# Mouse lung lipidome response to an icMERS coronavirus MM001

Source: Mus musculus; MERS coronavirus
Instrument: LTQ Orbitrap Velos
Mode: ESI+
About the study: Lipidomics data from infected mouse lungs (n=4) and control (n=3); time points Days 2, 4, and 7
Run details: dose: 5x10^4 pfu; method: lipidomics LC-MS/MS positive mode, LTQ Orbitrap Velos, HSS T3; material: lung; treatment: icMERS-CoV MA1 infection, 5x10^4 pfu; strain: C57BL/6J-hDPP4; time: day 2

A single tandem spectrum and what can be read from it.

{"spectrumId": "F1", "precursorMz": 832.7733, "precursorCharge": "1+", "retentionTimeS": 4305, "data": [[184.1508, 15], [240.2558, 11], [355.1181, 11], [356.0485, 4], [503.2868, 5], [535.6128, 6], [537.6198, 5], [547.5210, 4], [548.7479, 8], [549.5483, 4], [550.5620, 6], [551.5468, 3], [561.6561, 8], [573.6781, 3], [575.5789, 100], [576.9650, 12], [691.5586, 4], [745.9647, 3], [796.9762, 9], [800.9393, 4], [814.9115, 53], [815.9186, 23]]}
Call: Ion formula probably C53H102NO5+.
